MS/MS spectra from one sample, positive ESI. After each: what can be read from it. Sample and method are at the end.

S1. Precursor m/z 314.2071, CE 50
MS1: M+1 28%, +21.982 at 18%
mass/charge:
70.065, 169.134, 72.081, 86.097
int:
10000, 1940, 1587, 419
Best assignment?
[M+H]+ of C15H27N3O4; a weak lead is Pro-Val-Val, CC(C)C(NC(=O)C(NC(=O)C1CCCN1)C(C)C)C(=O)O or something close to it. It comes off at 252 s.
Peak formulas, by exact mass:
70.065 C4H8N+
72.081 C4H10N+
86.097 C5H12N+
169.134 C9H17N2O+ (C6H11NO3 lost)
Possible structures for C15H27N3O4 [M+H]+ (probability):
0.42 Pro-Val-Val, CC(C)C(NC(=O)C(NC(=O)C1CCCN1)C(C)C)C(=O)O
0.58 none of these

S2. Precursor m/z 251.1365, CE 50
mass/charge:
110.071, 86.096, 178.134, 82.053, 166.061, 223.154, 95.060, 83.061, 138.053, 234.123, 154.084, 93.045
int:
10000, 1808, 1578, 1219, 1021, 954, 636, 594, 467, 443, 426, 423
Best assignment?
Ion formula C11H20N2NaO3+; adduct and structure open. This ion alone may not settle the call. The spectrum may be mixed. It comes off at 251 s.

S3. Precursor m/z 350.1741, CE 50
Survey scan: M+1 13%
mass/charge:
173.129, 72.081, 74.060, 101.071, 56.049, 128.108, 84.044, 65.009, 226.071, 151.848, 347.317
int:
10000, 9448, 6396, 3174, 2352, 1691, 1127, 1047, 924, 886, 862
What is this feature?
[M+H]+ of C14H27N3O5S; a weak lead is Thr-Val-Met, CSCCC(NC(=O)C(NC(=O)C(N)C(C)O)C(C)C)C(=O)O or something close to it. Likely class: Carboxylic acids and derivatives. It comes off at 252 s.
Peak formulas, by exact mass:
56.049 C3H6N+
72.081 C4H10N+
74.060 C3H8NO+
84.044 C4H6NO+
101.071 C4H9N2O+
128.108 C7H14NO+
173.129 C8H17N2O2+ (C6H11NO3S lost)
Possible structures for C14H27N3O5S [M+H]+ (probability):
0.66 Thr-Val-Met, CSCCC(NC(=O)C(NC(=O)C(N)C(C)O)C(C)C)C(=O)O
0.05 Val-Thr-Met, CSCCC(NC(=O)C(NC(=O)C(N)C(C)C)C(C)O)C(=O)O
0.29 none of these

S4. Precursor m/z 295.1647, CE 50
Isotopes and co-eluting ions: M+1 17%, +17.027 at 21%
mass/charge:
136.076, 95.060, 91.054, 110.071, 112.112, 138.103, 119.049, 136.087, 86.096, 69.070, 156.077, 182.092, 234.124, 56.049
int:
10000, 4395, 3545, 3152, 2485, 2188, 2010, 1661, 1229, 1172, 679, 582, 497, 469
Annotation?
[M+H]+ of C15H22N2O4; a weak lead is H-Tyr-Ile-OH, CCC(C)C(NC(=O)C(N)Cc1ccc(O)cc1)C(=O)O or something close to it. Likely class: Carboxylic acids and derivatives. It comes off at 252 s.
Peak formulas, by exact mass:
56.049 C3H6N+
69.070 C5H9+
86.096 C5H12N+
91.054 C7H7+
95.060 C5H7N2+
112.112 C7H14N+ (C8H9NO4 lost)
119.049 C8H7O+ (C7H16N2O3 lost)
136.076 C8H10NO+ (C7H13NO3 lost)
Possible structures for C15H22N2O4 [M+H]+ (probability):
0.25 H-Tyr-Ile-OH, CCC(C)C(NC(=O)C(N)Cc1ccc(O)cc1)C(=O)O
0.07 H-Tyr-Leu-OH, CC(C)CC(NC(=O)C(N)Cc1ccc(O)cc1)C(=O)O
0.68 none of these

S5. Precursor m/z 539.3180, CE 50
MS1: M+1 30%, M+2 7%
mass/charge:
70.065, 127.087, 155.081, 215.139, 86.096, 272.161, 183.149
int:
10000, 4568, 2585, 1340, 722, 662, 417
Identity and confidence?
[M+H]+ of C25H42N6O7; a weak lead is CCC(C)C(NC(=O)C1CCCN1C(=O)CN)C(=O)NCC(=O)N1CCCC1C(=O)NC(C(=O)O)C(C)C or something close to it. Likely class: Polypeptides. It comes off at 252 s.
Peak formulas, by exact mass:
70.065 C4H8N+
86.096 C5H12N+
127.087 C6H11N2O+
155.081 C7H11N2O2+
183.149 C10H19N2O+
215.139 C10H19N2O3+
272.161 C12H22N3O4+
Possible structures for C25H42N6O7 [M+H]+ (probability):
0.24 CCC(C)C(NC(=O)C1CCCN1C(=O)CN)C(=O)NCC(=O)N1CCCC1C(=O)NC(C(=O)O)C(C)C
0.05 CC(C)CC(NC(=O)C1CCCN1C(=O)CN)C(=O)NCC(=O)N1CCCC1C(=O)NC(C(=O)O)C(C)C (in silico)
0.71 none of these

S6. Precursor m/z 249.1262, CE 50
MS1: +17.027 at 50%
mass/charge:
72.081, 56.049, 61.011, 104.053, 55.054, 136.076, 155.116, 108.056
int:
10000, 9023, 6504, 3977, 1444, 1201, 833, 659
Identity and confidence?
[M+H]+ of C10H20N2O3S; a weak lead is met-val, CSCCC(N)C(=O)NC(C(=O)O)C(C)C or something close to it. Likely class: Carboxylic acids and derivatives. It comes off at 253 s.
Peak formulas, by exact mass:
55.054 C4H7+ (C6H14N2O3S lost)
56.049 C3H6N+ (C7H15NO3S lost)
61.011 C2H5S+ (C8H16N2O3 lost)
72.081 C4H10N+ (C6H11NO3S lost)
104.053 C4H10NS+ (C6H11NO3 lost)
136.076 C8H10NO+ (C2H11NO2S lost)
Possible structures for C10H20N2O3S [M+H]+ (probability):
0.62 met-val, CSCCC(N)C(=O)NC(C(=O)O)C(C)C
0.38 none of these

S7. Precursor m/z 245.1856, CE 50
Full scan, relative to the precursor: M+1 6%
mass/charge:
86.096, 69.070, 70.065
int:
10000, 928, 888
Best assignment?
[M+H]+ of C12H24N2O3; a weak lead is H-Leu-Ile-OH, CCC(C)C(NC(=O)C(N)CC(C)C)C(=O)O or something close to it. Likely class: Carboxylic acids and derivatives. It comes off at 250 s.
Peak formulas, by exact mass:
69.070 C5H9+ (C7H16N2O3 lost)
70.065 C4H8N+ (C8H17NO3 lost)
86.096 C5H12N+ (C7H13NO3 lost)

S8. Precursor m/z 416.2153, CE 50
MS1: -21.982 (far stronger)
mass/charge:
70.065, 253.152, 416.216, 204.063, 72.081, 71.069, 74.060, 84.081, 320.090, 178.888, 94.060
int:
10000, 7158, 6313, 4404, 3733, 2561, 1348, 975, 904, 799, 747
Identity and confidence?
Likely formula C20H31N3O5 ([M+Na]+, ion C20H31N3NaO5+). Likely class: Polypeptides. It comes off at 252 s.
Peak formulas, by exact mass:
70.065 C4H8N+
72.081 C4H10N+
74.060 C3H8NO+
84.081 C5H10N+
204.063 C9H11NNaO3+
253.152 C11H22N2NaO3+ (C9H9NO2 lost)
416.216 C20H31N3NaO5+ (precursor)

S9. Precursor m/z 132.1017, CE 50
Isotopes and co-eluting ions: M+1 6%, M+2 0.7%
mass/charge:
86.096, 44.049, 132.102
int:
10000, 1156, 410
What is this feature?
Likely Leucine, CC(C)CC(N)C(=O)O or a close isomer (C6H13NO2, [M+H]+). Likely class: Carboxylic acids and derivatives. It comes off at 252 s.
Peak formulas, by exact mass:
44.049 C2H6N+ (C4H8O2 lost)
86.096 C5H12N+ (CH2O2 lost)
132.102 C6H14NO2+ (precursor)
Possible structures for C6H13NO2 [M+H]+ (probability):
0.83 Leucine, CC(C)CC(N)C(=O)O
0.17 none of these

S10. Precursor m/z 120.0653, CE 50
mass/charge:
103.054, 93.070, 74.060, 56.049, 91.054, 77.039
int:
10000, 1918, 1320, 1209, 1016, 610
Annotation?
Ion formula C4H10NO3+; adduct and structure open. The spectrum may be mixed. It comes off at 251 s.

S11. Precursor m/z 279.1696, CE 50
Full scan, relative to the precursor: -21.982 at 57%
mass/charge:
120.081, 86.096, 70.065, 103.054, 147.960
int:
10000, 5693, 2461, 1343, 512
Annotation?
Likely Phenylalanylisoleucine, CCC(C)C(NC(=O)C(N)Cc1ccccc1)C(=O)O or a close isomer (C15H22N2O3, [M+H]+). Likely class: Carboxylic acids and derivatives. It comes off at 252 s.
Peak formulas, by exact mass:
70.065 C4H8N+
86.096 C5H12N+ (C10H11NO3 lost)
103.054 C8H7+ (C7H16N2O3 lost)
120.081 C8H10N+ (C7H13NO3 lost)
Possible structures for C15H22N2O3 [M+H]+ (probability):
0.15 H-Leu-Phe-OH, CC(C)CC(N)C(=O)NC(Cc1ccccc1)C(=O)O
0.05 H-Phe-Leu-OH, CC(C)CC(NC(=O)C(N)Cc1ccccc1)C(=O)O
0.05 Phenylalanylisoleucine, CCC(C)C(NC(=O)C(N)Cc1ccccc1)C(=O)O
0.75 none of these

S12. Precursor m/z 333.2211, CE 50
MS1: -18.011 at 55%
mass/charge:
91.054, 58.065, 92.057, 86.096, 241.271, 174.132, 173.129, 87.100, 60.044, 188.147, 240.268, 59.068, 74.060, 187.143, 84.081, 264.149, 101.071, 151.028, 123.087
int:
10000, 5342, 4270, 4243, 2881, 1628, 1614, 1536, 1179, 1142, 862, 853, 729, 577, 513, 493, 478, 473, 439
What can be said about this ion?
Likely formula C15H29N3O5 ([M+H]+, ion C15H30N3O5+). Likely class: Carboxylic acids and derivatives. What was isolated is the M+1 isotope of that ion. It comes off at 251 s.

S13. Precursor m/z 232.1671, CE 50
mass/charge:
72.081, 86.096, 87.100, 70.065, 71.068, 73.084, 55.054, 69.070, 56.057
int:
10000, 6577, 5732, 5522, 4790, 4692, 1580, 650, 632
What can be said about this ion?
Fragments with one fitting formula: 86.096 C5H12N+, 72.081 C4H10N+, 70.065 C4H8N+, 69.070 C5H9+, 55.054 C4H7+. Commonly read as 86.096 (leucine or isoleucine immonium), 70.065 (proline immonium), though other structures fit. It comes off at 250 s.

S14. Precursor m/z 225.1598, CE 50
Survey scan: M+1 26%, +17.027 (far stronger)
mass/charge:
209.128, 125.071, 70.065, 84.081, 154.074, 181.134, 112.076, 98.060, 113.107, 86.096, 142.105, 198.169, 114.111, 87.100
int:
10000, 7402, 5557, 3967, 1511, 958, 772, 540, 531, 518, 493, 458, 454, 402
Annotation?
Likely formula C12H20N2O2 ([M+H]+, ion C12H21N2O2+). It comes off at 251 s.
Peak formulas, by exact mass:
70.065 C4H8N+ (C8H13NO2 lost)
84.081 C5H10N+ (C7H11NO2 lost)
86.096 C5H12N+ (C7H9NO2 lost)
98.060 C5H8NO+ (C7H13NO lost)
112.076 C6H10NO+ (C6H11NO lost)
113.107 C6H13N2+ (C6H8O2 lost)
125.071 C6H9N2O+ (C6H12O lost)
154.074 C7H10N2O2+•
181.134 C10H17N2O+ (C2H4O lost)
209.128 C11H17N2O2+ (CH4 lost)
Possible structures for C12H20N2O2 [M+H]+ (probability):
0.35 CCC(C)CC1NC(=O)C2CCCN2C1=O
0.15 CC(C)CC1NC(=O)C2CCCCN2C1=O
0.04 Prolyldiketopiperazine B, CC(C)CCC1NC(=O)C2CCCN2C1=O
0.46 none of these

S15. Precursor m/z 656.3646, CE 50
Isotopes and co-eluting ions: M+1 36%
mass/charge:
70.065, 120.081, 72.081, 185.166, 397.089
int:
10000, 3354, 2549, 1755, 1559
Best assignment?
Fragments with one fitting formula: 120.081 C8H10N+, 72.081 C4H10N+, 70.065 C4H8N+. Commonly read as 120.081 (phenylalanine immonium), 70.065 (proline immonium), though other structures fit. It comes off at 252 s.

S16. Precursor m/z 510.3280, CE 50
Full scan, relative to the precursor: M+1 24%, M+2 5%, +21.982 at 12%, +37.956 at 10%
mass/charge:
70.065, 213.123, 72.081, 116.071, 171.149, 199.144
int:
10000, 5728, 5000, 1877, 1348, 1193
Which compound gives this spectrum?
[M+H]+ of C25H43N5O6; a weak lead is CC(C)C(N)C(=O)NC(C(=O)NC(C(=O)N1CCCC1C(=O)N1CCCC1C(=O)O)C(C)C)C(C)C or something close to it. Likely class: Polypeptides. It comes off at 253 s.
Peak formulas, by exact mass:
70.065 C4H8N+
72.081 C4H10N+
116.071 C5H10NO2+
171.149 C9H19N2O+
199.144 C10H19N2O2+
213.123 C10H17N2O3+
Possible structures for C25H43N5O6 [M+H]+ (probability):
0.47 CC(C)C(N)C(=O)NC(C(=O)NC(C(=O)N1CCCC1C(=O)N1CCCC1C(=O)O)C(C)C)C(C)C
0.53 none of these

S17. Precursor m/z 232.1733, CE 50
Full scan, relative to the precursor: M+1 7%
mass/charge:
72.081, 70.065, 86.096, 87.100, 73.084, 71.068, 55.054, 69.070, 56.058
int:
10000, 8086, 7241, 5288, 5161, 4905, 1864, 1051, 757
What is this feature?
[M+H]+ of C11H22N2O3; a weak lead is ValylIsoleucine, CCC(C)C(NC(=O)C(N)C(C)C)C(=O)O or something close to it. Likely class: Carboxylic acids and derivatives. What was isolated is the M+1 isotope of that ion. It comes off at 251 s.

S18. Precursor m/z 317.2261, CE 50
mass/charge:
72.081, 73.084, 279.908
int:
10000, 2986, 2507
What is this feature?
Likely CC(C)C(N)C(=O)NC(C(=O)NC(C(=O)O)C(C)C)C(C)C or a close isomer (C15H29N3O4, [M+H]+). What was isolated is the M+1 isotope of that ion. It comes off at 250 s.

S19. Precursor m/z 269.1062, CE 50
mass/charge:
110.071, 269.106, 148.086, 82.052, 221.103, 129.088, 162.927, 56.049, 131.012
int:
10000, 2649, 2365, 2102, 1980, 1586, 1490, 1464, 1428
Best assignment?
Likely formula C11H16N4O2S ([M+H]+, ion C11H17N4O2S+). A better scan would help confirm this. It comes off at 250 s.
Peak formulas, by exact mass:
56.049 C3H6N+
110.071 C5H8N3+ (C6H9NO2S lost)
148.086 C8H10N3+ (C3H7NO2S lost)
221.103 C10H13N4O2+ (CH4S lost)
269.106 C11H17N4O2S+ (precursor)
Possible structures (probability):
0.13 CSCCC1NC(=O)C(Cc2cnc[nH]2)NC1=O as [M+H]+ (in silico)
0.06 methionylhistidine, CSCCC(N)C(=O)NC(Cc1cnc[nH]1)C(=O)O as [M+H-H2O]+
0.81 none of these

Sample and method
Acquired on: Thermo Orbitrap Exploris 240
Sample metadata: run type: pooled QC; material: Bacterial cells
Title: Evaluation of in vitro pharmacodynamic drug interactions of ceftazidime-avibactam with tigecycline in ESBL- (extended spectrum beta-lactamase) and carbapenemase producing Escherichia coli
